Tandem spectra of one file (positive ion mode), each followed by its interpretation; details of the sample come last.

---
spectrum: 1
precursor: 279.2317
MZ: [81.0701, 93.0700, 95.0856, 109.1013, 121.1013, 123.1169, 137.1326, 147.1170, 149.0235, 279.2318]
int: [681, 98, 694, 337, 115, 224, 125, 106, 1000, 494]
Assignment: Composition C18H31O2+; not identified further. Retention time: 6.5 min.
Peak assignments: 81.0701 = C6H9+; 93.0700 = C7H9+; 95.0856 = C7H11+; 109.1013 = C8H13+; 121.1013 = C9H13+; 123.1169 = C9H15+; 137.1326 = C10H17+; 147.1170 = C11H15+; 279.2318 = C18H31O2+ precursor

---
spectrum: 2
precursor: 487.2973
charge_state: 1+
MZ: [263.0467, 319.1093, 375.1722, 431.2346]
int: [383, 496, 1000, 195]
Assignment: [M+H]+ of C29H43O4P; best candidate, uncertain: CC(C)(C)c1cc2c(c(C(C)(C)C)c1)OP(=O)(O)Oc1c(cc(C(C)(C)C)cc1C(C)(C)C)C2. Retention time: 6.7 min.
Candidates for C29H43O4P [M+H]+, with the chance of each: CC(C)(C)c1cc2c(c(C(C)(C)C)c1)OP(=O)(O)Oc1c(cc(C(C)(C)C)cc1C(C)(C)C)C2, p=0.54; CC(C)(C)c1ccc2c(C(C)(C)C)c1Cc1c(C(C)(C)C)ccc(c1C(C)(C)C)OP(=O)(O)O2, p=0.04; COP1(=O)Oc2c(cc(C(C)(C)C)cc2C(C)(C)C)-c2cc(C(C)(C)C)cc(C(C)(C)C)c2O1, p=0.04; CC(C)(C)c1cc2c(c(C(C)(C)C)c1)Cc1c(cc(C(C)(C)C)cc1C(C)(C)C)OP(=O)(O)O2, p=0.04; other, p=0.34
Peak assignments: 263.0467 = C13H12O4P+; 319.1093 = C17H20O4P+; 375.1722 = C21H28O4P+; 431.2346 = C25H36O4P+

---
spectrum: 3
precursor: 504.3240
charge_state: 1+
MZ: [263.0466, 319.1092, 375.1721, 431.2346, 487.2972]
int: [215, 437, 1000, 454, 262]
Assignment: [M+NH4]+ of C29H43O4P; best candidate, uncertain: CC(C)(C)c1cc2c(c(C(C)(C)C)c1)OP(=O)(O)Oc1c(cc(C(C)(C)C)cc1C(C)(C)C)C2. Retention time: 6.5 min.
Candidates for C29H43O4P [M+NH4]+, with the chance of each: CC(C)(C)c1cc2c(c(C(C)(C)C)c1)OP(=O)(O)Oc1c(cc(C(C)(C)C)cc1C(C)(C)C)C2, p=0.63; other, p=0.37
Peak assignments: 263.0466 = C13H12O4P+; 319.1092 = C17H20O4P+; 375.1721 = C21H28O4P+; 431.2346 = C25H36O4P+; 487.2972 = C29H44O4P+

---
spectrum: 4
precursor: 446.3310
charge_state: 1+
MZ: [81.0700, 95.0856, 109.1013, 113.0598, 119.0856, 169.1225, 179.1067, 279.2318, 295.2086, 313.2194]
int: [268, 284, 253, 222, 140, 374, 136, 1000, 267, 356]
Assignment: Small ions: 169.1225 C10H17O2+, 119.0856 C9H11+, 113.0598 C6H9O2+, 109.1013 C8H13+, 95.0856 C7H11+, 81.0700 C6H9+. Candidate ion formulas, none certain: C24H48NO4S+ (88% of fragment height). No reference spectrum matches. Retention time: 6.6 min.

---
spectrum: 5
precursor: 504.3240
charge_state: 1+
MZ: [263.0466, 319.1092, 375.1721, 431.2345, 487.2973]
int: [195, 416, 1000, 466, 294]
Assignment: [M+NH4]+ of C29H43O4P; best candidate, uncertain: CC(C)(C)c1cc2c(c(C(C)(C)C)c1)OP(=O)(O)Oc1c(cc(C(C)(C)C)cc1C(C)(C)C)C2. Retention time: 6.6 min.
Candidates for C29H43O4P [M+NH4]+, with the chance of each: CC(C)(C)c1cc2c(c(C(C)(C)C)c1)OP(=O)(O)Oc1c(cc(C(C)(C)C)cc1C(C)(C)C)C2, p=0.63; other, p=0.37
Peak assignments: 263.0466 = C13H12O4P+; 319.1092 = C17H20O4P+; 375.1721 = C21H28O4P+; 431.2345 = C25H36O4P+; 487.2973 = C29H44O4P+

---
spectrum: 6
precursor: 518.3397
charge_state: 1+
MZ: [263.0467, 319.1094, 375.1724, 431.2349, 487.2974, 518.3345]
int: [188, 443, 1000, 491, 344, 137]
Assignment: Losses from the precursor: CH5N to 487.2974. Candidate ion formulas, none certain: C30H49NO4P+ (100% of fragment height). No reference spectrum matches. Retention time: 6.6 min.

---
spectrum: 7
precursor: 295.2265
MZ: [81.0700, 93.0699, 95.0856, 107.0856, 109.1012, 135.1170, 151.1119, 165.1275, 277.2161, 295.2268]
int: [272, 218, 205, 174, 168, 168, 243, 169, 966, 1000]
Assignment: A weak lead: FA 18:3;O, C18H30O3, [M+H]+. Retention time: 6.5 min.
Peak assignments: 81.0700 = C6H9+; 93.0699 = C7H9+; 95.0856 = C7H11+; 107.0856 = C8H11+; 109.1012 = C8H13+; 135.1170 = C10H15+; 151.1119 = C10H15O+; 165.1275 = C11H17O+; 277.2161 = C18H29O2+; 295.2268 = C18H31O3+ precursor

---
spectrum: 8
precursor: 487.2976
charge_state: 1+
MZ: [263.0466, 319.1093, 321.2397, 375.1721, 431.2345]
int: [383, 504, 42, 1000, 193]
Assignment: [M+H]+ of C29H43O4P; best candidate, uncertain: CC(C)(C)c1cc2c(c(C(C)(C)C)c1)OP(=O)(O)Oc1c(cc(C(C)(C)C)cc1C(C)(C)C)C2. Class: Organic phosphoric acids and derivatives. Retention time: 6.5 min.
Candidates for C29H43O4P [M+H]+, with the chance of each: CC(C)(C)c1cc2c(c(C(C)(C)C)c1)OP(=O)(O)Oc1c(cc(C(C)(C)C)cc1C(C)(C)C)C2, p=0.54; CC(C)(C)c1ccc2c(C(C)(C)C)c1Cc1c(C(C)(C)C)ccc(c1C(C)(C)C)OP(=O)(O)O2, p=0.04; COP1(=O)Oc2c(cc(C(C)(C)C)cc2C(C)(C)C)-c2cc(C(C)(C)C)cc(C(C)(C)C)c2O1, p=0.04; CC(C)(C)c1cc2c(c(C(C)(C)C)c1)Cc1c(cc(C(C)(C)C)cc1C(C)(C)C)OP(=O)(O)O2, p=0.04; other, p=0.34
Peak assignments: 263.0466 = C13H12O4P+; 319.1093 = C17H20O4P+; 375.1721 = C21H28O4P+; 431.2345 = C25H36O4P+

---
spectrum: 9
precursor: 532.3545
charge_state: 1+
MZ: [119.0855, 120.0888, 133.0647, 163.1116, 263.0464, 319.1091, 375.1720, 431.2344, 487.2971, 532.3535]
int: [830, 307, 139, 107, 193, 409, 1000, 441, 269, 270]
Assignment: Losses from the precursor: C2H7N to 487.2971. Small ions: 119.0855 C9H11+. No confident formula. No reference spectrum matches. Retention time: 6.4 min.

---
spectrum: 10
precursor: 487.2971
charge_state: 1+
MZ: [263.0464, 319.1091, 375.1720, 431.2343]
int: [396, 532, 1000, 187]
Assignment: [M+H]+ of C29H43O4P; best candidate, uncertain: CC(C)(C)c1cc2c(c(C(C)(C)C)c1)OP(=O)(O)Oc1c(cc(C(C)(C)C)cc1C(C)(C)C)C2. Retention time: 6.4 min.
Candidates for C29H43O4P [M+H]+, with the chance of each: CC(C)(C)c1cc2c(c(C(C)(C)C)c1)OP(=O)(O)Oc1c(cc(C(C)(C)C)cc1C(C)(C)C)C2, p=0.54; CC(C)(C)c1ccc2c(C(C)(C)C)c1Cc1c(C(C)(C)C)ccc(c1C(C)(C)C)OP(=O)(O)O2, p=0.04; COP1(=O)Oc2c(cc(C(C)(C)C)cc2C(C)(C)C)-c2cc(C(C)(C)C)cc(C(C)(C)C)c2O1, p=0.04; CC(C)(C)c1cc2c(c(C(C)(C)C)c1)Cc1c(cc(C(C)(C)C)cc1C(C)(C)C)OP(=O)(O)O2, p=0.04; other, p=0.34
Peak assignments: 263.0464 = C13H12O4P+; 319.1091 = C17H20O4P+; 375.1720 = C21H28O4P+; 431.2343 = C25H36O4P+

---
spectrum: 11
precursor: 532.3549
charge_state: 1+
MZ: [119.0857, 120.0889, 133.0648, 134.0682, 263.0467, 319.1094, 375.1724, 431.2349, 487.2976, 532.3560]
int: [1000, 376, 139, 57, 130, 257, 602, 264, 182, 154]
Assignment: Losses from the precursor: C2H7N to 487.2976. Small ions: 119.0857 C9H11+. No confident formula. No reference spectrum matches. Retention time: 6.6 min.

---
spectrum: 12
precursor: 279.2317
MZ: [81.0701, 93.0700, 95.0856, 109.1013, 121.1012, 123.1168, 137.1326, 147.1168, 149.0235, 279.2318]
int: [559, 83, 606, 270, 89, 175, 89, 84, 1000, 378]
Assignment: Composition C18H31O2+; not identified further. Class: Fatty Acyls. Retention time: 6.6 min.
Peak assignments: 81.0701 = C6H9+; 93.0700 = C7H9+; 95.0856 = C7H11+; 109.1013 = C8H13+; 121.1012 = C9H13+; 123.1168 = C9H15+; 137.1326 = C10H17+; 147.1168 = C11H15+; 279.2318 = C18H31O2+ precursor

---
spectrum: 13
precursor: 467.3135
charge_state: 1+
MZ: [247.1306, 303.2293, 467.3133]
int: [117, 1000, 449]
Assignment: Best ion formula, uncertain: C30H43O4+. This scan alone may not settle the call. Retention time: 6.6 min.

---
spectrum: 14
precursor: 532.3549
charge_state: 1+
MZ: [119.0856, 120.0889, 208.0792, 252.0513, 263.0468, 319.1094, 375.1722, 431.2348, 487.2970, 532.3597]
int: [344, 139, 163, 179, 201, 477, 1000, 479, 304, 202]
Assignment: Losses from the precursor: C2H7N to 487.2970. Small ions: 119.0856 C9H11+. No confident formula. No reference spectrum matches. Retention time: 6.5 min.

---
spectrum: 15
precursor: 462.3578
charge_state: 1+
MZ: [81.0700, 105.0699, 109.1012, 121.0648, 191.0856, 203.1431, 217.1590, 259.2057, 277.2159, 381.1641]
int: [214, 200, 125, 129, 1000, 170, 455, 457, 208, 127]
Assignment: Best ion formula, uncertain: C28H48NO4+. Retention time: 6.7 min.
Peak assignments: 81.0700 = C6H9+; 105.0699 = C8H9+; 109.1012 = C8H13+; 121.0648 = C8H9O+; 191.0856 = C15H11+; 203.1431 = C14H19O+; 217.1590 = C15H21O+; 259.2057 = C18H27O+; 277.2159 = C18H29O2+

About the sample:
Source: Homo sapiens
Instrument: Q Exactive
Preparation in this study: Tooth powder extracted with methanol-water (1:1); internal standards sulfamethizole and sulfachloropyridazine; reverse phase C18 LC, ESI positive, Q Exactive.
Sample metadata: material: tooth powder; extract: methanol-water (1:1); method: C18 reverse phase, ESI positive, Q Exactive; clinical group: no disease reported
Project: phase2 1000 teeth
Tags: Teeth, Stains
